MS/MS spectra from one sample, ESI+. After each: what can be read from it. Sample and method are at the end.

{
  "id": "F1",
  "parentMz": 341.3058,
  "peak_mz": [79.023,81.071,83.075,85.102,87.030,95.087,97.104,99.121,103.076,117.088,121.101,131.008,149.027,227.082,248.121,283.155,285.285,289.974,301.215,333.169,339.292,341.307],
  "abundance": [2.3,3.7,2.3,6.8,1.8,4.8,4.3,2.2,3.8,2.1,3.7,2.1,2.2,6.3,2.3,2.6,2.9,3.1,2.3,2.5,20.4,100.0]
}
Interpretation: Tentative composition C21H41O3+. tR 8.7 min.

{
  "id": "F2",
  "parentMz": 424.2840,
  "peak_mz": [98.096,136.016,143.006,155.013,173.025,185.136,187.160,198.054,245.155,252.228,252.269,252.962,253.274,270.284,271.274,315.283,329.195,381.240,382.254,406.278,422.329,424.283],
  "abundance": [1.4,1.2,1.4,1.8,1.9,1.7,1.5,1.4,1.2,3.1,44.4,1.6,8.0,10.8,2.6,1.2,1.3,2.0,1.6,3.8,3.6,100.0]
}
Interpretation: Tentative formulas, best first: C20H43NO6P+ 0.16. tR 8.0 min.

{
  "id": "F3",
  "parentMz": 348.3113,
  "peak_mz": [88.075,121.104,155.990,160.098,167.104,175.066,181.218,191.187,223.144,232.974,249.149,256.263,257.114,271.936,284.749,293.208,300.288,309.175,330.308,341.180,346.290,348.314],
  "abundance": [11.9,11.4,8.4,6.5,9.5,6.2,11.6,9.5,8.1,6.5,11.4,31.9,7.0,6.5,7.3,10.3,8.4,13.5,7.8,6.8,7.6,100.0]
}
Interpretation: Tentative composition C19H42NO4+. tR 7.1 min.

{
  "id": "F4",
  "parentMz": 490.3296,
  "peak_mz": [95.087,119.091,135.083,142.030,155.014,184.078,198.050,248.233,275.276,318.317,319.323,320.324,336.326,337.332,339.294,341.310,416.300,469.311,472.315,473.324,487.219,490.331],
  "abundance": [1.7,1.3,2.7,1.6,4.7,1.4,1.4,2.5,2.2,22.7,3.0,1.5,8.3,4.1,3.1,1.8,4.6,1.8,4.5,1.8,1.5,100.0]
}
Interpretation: A weak lead: LPE O-20:3, C25H48NO6P, [M+H]+. Estimated probability 0.58. tR 8.8 min.
Peak formulas, by exact mass: m/z 490.331 C25H49NO6P+ (precursor) | m/z 336.326 C22H42NO+ | m/z 318.317 C22H40N+ | m/z 275.276 C20H35+ | m/z 184.078 C12H10NO+ | m/z 95.087 C7H11+

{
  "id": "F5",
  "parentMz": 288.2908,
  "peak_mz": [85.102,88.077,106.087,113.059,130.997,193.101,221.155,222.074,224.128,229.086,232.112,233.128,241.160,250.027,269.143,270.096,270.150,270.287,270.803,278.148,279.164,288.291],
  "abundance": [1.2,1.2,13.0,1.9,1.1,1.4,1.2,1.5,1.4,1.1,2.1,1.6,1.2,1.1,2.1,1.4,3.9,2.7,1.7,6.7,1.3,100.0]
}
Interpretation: Tentative composition C17H38NO2+. tR 6.5 min.

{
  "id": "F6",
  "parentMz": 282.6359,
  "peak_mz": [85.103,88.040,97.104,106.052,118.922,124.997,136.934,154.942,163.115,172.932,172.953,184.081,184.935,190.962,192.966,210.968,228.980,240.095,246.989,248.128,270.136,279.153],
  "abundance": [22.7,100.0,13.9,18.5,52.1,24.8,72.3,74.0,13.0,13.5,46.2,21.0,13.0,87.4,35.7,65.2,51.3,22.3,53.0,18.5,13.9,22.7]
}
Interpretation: Likely inorganic or metal-containing ion. This scan alone may not settle the call. Estimated probability 0.78. tR 8.9 min.

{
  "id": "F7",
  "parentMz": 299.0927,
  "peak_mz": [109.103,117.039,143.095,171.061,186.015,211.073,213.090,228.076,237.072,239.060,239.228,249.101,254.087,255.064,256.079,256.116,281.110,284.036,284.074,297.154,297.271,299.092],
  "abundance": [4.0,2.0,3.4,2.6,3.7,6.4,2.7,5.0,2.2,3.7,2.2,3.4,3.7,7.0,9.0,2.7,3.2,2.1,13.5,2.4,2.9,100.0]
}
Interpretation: Tentative composition C17H15O5+. tR 6.0 min.

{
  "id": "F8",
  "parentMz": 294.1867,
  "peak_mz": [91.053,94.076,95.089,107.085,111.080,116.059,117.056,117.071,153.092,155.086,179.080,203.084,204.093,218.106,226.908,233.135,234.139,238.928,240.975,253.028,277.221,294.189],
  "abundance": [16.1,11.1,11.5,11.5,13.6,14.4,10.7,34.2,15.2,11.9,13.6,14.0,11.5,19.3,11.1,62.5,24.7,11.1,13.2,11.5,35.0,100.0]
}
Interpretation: [M+H]+ of C20H23NO; best candidate, uncertain: Amitriptylinoxide, C[N+](C)([O-])CCC=C1c2ccccc2CCc2ccccc21. tR 5.8 min.

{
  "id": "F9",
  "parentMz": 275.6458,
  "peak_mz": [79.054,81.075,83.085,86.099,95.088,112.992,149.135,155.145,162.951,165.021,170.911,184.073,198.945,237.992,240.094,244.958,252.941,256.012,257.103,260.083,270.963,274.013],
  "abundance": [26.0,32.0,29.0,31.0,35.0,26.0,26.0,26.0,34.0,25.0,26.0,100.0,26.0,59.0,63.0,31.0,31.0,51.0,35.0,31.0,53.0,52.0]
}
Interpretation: No confident match or formula. tR 7.7 min.

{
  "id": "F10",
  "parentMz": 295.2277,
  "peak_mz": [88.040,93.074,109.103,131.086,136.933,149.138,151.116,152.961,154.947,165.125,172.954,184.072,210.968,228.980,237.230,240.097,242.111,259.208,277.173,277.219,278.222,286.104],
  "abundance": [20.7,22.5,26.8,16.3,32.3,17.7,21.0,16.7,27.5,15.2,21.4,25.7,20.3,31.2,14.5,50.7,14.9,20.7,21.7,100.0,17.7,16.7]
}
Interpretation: Composition C18H31O3+; not identified further. Some main peaks are unassigned, so the spectrum may be mixed. tR 8.5 min.

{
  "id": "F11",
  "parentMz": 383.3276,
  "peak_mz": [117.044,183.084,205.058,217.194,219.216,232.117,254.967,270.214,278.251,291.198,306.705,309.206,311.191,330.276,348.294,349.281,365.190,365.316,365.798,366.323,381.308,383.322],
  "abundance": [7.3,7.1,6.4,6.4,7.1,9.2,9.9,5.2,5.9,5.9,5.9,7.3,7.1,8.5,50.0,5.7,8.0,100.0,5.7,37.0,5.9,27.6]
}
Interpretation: Ion C22H43N2O3+, likely [M+H]+ of C22H42N2O3; structure open. Estimated probability 0.78. tR 6.1 min.
Peak formulas, by exact mass: m/z 365.316 C22H41N2O2+ loss of H2O | m/z 348.294 C22H38NO2+ loss of H2O + NH3 | m/z 278.251 C18H32NO+ | m/z 217.194 C11H25N2O2+

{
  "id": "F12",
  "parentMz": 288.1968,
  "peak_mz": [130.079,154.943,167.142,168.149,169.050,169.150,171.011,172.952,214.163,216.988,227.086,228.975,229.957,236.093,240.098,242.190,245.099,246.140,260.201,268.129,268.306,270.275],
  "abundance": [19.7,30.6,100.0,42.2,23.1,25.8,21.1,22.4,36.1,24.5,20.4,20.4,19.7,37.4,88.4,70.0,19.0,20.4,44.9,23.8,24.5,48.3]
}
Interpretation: Tentative composition C18H26NO2+. tR 7.5 min.

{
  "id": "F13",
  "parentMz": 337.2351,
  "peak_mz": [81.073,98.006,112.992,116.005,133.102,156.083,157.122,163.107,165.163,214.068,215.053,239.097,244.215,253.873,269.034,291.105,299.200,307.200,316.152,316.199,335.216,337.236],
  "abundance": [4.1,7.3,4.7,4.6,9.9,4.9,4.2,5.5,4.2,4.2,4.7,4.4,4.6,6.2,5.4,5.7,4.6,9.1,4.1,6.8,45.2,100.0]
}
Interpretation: Composition C18H34NaO4+; not identified further. Another ion of the same compound would help confirm this. tR 7.0 min.

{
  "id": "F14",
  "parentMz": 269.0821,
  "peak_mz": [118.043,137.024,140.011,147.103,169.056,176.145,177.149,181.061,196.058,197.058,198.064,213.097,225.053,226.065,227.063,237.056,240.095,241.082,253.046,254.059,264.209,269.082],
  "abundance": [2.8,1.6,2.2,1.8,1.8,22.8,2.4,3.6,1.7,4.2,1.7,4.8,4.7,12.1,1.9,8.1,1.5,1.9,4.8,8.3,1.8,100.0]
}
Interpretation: Composition C16H13O4+; not identified further. tR 5.9 min.

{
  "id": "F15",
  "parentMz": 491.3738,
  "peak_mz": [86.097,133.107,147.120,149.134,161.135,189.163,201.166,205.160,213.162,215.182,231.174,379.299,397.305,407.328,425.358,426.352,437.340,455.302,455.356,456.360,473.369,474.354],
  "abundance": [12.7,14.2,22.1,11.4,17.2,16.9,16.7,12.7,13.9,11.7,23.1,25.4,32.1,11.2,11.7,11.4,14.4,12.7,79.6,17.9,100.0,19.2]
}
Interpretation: Precursor loses 2 H2O to 455.356. Small ions: 149.134 C11H17+, 86.097 C5H12N+. tR 6.7 min.

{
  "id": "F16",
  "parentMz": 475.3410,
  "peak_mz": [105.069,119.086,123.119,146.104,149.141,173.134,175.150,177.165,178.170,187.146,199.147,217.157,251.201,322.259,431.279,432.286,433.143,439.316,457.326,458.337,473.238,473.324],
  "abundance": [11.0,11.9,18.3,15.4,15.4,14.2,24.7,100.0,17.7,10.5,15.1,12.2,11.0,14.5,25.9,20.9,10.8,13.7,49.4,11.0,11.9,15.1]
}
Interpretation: Tentative composition C29H47O5+. tR 6.2 min.

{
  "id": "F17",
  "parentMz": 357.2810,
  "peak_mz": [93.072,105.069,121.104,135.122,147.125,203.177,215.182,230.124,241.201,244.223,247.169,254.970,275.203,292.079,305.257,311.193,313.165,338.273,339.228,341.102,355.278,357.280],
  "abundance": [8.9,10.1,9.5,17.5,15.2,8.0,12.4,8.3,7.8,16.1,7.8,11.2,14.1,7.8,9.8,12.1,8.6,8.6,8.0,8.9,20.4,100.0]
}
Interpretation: Tentative composition C24H37O2+. This scan alone may not settle the call. tR 7.5 min.

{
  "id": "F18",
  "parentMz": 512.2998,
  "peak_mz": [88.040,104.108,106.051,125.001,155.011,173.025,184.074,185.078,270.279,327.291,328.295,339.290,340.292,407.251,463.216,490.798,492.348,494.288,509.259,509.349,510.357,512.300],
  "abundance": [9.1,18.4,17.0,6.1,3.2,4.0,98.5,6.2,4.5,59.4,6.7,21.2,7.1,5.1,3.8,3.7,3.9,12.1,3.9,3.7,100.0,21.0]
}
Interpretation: Composition C23H47NO9P+; not identified further. Estimated probability 1.00. tR 8.5 min.
Peak formulas, by exact mass: m/z 512.300 C23H47NO9P+ (precursor) | m/z 494.288 C23H45NO8P+ loss of H2O | m/z 339.290 C21H39O3+ | m/z 327.291 C20H39O3+ | m/z 184.074 C5H15NO4P+ | m/z 125.001 C2H6O4P+ | m/z 106.051 C3H8NO3+ | m/z 104.108 C5H14NO+ | m/z 88.040 C3H6NO2+

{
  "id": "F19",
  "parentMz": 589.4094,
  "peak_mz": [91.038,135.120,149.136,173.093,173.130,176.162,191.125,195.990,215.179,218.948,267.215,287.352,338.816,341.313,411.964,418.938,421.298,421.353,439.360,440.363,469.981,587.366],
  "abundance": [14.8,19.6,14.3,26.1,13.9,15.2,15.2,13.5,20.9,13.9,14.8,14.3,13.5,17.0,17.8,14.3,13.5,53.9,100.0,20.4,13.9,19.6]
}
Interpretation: Tentative composition C35H57O7+. Some main peaks are unassigned, so the spectrum may be mixed. tR 6.9 min.

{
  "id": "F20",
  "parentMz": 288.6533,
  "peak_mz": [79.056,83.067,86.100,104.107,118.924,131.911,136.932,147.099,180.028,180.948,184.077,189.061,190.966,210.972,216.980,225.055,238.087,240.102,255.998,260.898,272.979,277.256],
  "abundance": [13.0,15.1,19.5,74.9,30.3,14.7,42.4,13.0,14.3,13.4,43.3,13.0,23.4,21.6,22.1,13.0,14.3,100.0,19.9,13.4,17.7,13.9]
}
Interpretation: Small ions: 79.056 C6H7+. tR 8.0 min.

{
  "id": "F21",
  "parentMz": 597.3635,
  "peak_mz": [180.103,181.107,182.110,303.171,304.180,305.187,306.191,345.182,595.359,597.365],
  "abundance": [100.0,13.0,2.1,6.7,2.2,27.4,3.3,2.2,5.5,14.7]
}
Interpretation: [M+H]+ of C33H48N4O6, probably Stercobilinogen, CCC1C(=O)NC(Cc2[nH]c(Cc3[nH]c(CC4NC(=O)C(C)C4CC)c(C)c3CCC(=O)O)c(CCC(=O)O)c2C)C1C. Estimated probability 0.72. tR 6.7 min.
Ranked candidates for C33H48N4O6 [M+H]+: Stercobilinogen, CCC1C(=O)NC(Cc2[nH]c(Cc3[nH]c(CC4NC(=O)C(C)C4CC)c(C)c3CCC(=O)O)c(CCC(=O)O)c2C)C1C 0.72 | none of these 0.28
Peak formulas, by exact mass: m/z 597.365 C33H49N4O6+ (precursor) | m/z 305.187 C17H25N2O3+ | m/z 303.171 C17H23N2O3+ | m/z 180.103 C10H14NO2+

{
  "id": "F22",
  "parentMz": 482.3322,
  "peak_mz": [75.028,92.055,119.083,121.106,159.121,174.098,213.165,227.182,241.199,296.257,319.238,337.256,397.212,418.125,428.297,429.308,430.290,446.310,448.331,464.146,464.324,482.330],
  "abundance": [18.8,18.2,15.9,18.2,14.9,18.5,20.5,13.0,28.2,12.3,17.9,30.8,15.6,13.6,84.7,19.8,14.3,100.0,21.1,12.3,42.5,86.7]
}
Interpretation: Precursor loses H2O to 464.324. Tentative formulas, best first: C27H48NO4S+ 0.54. The first would be C27H47NO4S as [M+H]+. If C27H48NO4S+: main product ions: 464.324 C27H46NO3S+, 446.310 C27H44NO2S+, 429.308 C24H45O4S+, 227.182 C17H23+, 213.165 C16H21+, 159.121 C9H19S+, 75.028 C3H7S+. tR 6.8 min.

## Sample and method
Source: Mus musculus
Mass spectrometer: Bruker impact HD (Q-TOF)
Sample: material: colon; time: embryonic day 17.5
Study: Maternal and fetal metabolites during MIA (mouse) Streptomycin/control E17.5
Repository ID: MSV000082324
